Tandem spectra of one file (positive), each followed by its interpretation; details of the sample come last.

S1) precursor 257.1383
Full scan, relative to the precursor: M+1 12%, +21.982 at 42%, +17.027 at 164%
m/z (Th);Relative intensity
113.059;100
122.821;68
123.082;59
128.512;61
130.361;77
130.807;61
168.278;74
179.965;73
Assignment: Composition C13H21O5+; not identified further. This ion alone may not settle the call. Some main peaks are unassigned, so the spectrum may be mixed. Elutes at 29.1 min. Energy setting: 30.

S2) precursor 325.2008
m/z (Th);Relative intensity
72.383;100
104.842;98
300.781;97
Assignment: Composition C18H29O5+; not identified further. A better scan would help confirm this. Some main peaks are unassigned, so the spectrum may be mixed. The spectrum may be mixed. Elutes at 29.1 min. Energy setting: 30.

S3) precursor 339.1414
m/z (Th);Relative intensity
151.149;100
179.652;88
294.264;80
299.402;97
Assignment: Composition C15H24NaO7+; not identified further. This ion alone may not settle the call. Some main peaks are unassigned, so the spectrum may be mixed. The spectrum may be mixed. Elutes at 29.1 min. Energy setting: 30.

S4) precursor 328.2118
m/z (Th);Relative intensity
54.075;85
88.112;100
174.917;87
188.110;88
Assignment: Tentative composition C17H30NO5+. Some main peaks are unassigned, so the spectrum may be mixed. The spectrum may be mixed. Elutes at 29.1 min. Energy setting: 30.

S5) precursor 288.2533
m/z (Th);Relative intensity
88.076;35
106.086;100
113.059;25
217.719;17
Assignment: C16H34NO3+; most likely C16H33NO3 as [M+H]+. No structure assigned. Confidence 0.73. The spectrum may be mixed. Elutes at 29.1 min. Energy setting: 30.
Annotated peaks: 88.076 C4H10NO+ | 106.086 C4H12NO2+ | 113.059 C6H9O2+
Candidates for C16H33NO3 [M+H]+, with the chance of each: Lauryl diethanolamide, CCCCCCCCCCCC(=O)N(CCO)CCO, p=0.32 | something else, p=0.68

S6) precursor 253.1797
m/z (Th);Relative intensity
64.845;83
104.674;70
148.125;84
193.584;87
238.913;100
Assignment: Tentative composition C15H25O3+. A better scan would help confirm this. Some main peaks are unassigned, so the spectrum may be mixed. The spectrum may be mixed. Elutes at 29.1 min. Energy setting: 30.

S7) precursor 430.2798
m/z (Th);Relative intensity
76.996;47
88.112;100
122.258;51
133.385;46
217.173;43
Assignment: Tentative composition C22H40NO7+. A better scan would help confirm this. Some main peaks are unassigned, so the spectrum may be mixed. The spectrum may be mixed. Elutes at 29.1 min. Energy setting: 30.

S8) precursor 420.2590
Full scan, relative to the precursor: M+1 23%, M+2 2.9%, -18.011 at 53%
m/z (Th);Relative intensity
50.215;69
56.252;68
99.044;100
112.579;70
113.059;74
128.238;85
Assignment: Tentative composition C20H38NO8+. A better scan would help confirm this. Some main peaks are unassigned, so the spectrum may be mixed. Elutes at 29.1 min. Energy setting: 30.

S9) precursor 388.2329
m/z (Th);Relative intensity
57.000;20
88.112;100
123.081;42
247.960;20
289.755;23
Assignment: Tentative composition C19H34NO7+. Confidence 0.90. The spectrum may be mixed. Elutes at 29.1 min. Energy setting: 30.
Annotated peaks: 88.112 C5H14N+ | 123.081 C8H11O+

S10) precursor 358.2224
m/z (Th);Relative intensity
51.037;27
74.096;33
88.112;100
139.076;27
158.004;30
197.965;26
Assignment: Tentative composition C18H32NO6+. A better scan would help confirm this. Confidence 0.83. The spectrum may be mixed. Elutes at 29.1 min. Energy setting: 30.
Annotated peaks: 74.096 C4H12N+ | 88.112 C5H14N+ | 139.076 C8H11O2+

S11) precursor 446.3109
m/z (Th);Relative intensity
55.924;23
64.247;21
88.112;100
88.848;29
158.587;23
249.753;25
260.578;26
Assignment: Tentative composition C23H44NO7+. A better scan would help confirm this. Some main peaks are unassigned, so the spectrum may be mixed. The spectrum may be mixed. Elutes at 29.1 min. Energy setting: 30.

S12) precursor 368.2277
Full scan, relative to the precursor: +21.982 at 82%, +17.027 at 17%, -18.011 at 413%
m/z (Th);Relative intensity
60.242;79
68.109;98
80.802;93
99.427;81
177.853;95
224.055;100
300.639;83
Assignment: Tentative composition C16H34NO8+. This ion alone may not settle the call. Some main peaks are unassigned, so the spectrum may be mixed. Elutes at 29.1 min. Energy setting: 30.

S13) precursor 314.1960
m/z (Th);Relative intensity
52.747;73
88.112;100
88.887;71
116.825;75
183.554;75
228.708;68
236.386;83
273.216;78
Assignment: Tentative composition C16H28NO5+. This ion alone may not settle the call. Some main peaks are unassigned, so the spectrum may be mixed. The spectrum may be mixed. Elutes at 29.1 min. Energy setting: 30.

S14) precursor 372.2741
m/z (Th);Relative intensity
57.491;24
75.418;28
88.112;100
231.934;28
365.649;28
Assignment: Tentative composition C20H38NO5+. A better scan would help confirm this. Some main peaks are unassigned, so the spectrum may be mixed. The spectrum may be mixed. Elutes at 29.1 min. Energy setting: 30.

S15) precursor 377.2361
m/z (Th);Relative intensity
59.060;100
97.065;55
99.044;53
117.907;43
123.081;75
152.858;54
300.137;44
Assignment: Tentative composition C18H34NO7+. The selected precursor is its M+1 isotope peak. The spectrum may be mixed. Elutes at 29.1 min. Energy setting: 30.

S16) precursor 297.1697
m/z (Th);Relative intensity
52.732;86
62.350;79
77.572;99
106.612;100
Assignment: Tentative composition C16H25O5+. A better scan would help confirm this. Some main peaks are unassigned, so the spectrum may be mixed. The spectrum may be mixed. Elutes at 29.1 min. Energy setting: 30.

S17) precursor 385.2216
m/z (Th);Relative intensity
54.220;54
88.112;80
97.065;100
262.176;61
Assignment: Tentative composition C20H33O7+. This ion alone may not settle the call. The spectrum may be mixed. Elutes at 29.1 min. Energy setting: 30.

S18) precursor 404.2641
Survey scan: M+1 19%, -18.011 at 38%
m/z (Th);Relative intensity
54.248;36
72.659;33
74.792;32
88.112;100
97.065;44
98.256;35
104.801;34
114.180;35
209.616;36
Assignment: Tentative composition C20H38NO7+. A better scan would help confirm this. Some main peaks are unassigned, so the spectrum may be mixed. Elutes at 29.1 min. Energy setting: 30.

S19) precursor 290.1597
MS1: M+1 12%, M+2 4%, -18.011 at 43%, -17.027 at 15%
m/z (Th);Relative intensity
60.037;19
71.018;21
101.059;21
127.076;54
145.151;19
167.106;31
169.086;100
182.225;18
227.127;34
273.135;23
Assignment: C13H24NO6+; most likely C13H20O6 as [M+NH4]+. No structure assigned. Confidence 0.82. Elutes at 29.1 min. Energy setting: 30.
Annotated peaks: 101.059 C5H9O2+ | 127.076 C7H11O2+ | 167.106 C10H15O2+ | 169.086 C9H13O3+ | 227.127 C12H19O4+

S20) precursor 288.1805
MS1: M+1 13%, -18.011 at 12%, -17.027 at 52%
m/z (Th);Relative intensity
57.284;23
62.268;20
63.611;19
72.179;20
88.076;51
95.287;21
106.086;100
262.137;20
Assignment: Composition C14H26NO5+; not identified further. Confidence 0.93. Elutes at 29.1 min. Energy setting: 30.
Annotated peaks: 88.076 C4H10NO+ | 106.086 C4H12NO2+

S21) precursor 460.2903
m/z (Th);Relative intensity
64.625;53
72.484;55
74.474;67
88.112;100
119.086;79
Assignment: Tentative composition C23H42NO8+. A better scan would help confirm this. Confidence 0.86. The spectrum may be mixed. Elutes at 29.1 min. Energy setting: 30.
Annotated peaks: 88.112 C5H14N+ | 119.086 C9H11+

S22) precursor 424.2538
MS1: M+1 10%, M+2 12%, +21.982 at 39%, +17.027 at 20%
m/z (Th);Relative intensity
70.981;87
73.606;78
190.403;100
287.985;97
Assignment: Tentative composition C19H38NO9+. This ion alone may not settle the call. Some main peaks are unassigned, so the spectrum may be mixed. Elutes at 29.1 min. Energy setting: 30.

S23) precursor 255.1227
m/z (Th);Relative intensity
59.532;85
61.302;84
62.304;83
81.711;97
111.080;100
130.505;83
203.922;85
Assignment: Tentative composition C13H19O5+. A better scan would help confirm this. Some main peaks are unassigned, so the spectrum may be mixed. The spectrum may be mixed. Elutes at 29.1 min. Energy setting: 30.

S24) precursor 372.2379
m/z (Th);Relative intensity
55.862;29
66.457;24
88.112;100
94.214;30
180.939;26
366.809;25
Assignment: Tentative composition C19H34NO6+. A better scan would help confirm this. Some main peaks are unassigned, so the spectrum may be mixed. The spectrum may be mixed. Elutes at 29.2 min. Energy setting: 30.

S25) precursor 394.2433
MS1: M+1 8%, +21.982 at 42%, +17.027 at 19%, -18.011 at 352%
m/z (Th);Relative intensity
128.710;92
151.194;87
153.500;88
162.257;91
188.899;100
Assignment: Tentative composition C18H36NO8+. This ion alone may not settle the call. Some main peaks are unassigned, so the spectrum may be mixed. Elutes at 29.2 min. Energy setting: 30.

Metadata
Organism or sample type: Caenorhabditis elegans
Acquired on: Thermo Orbitrap ID-X Tribrid
Time: day 1 adult
Material: whole worms (day 1 adults)
Medium: NGM plates with OP50, 51 mM NaCl
Method: positive mode lipidomics, C18
Genotype: wild type
Run details: sample source: C.Elegans tissue
Title: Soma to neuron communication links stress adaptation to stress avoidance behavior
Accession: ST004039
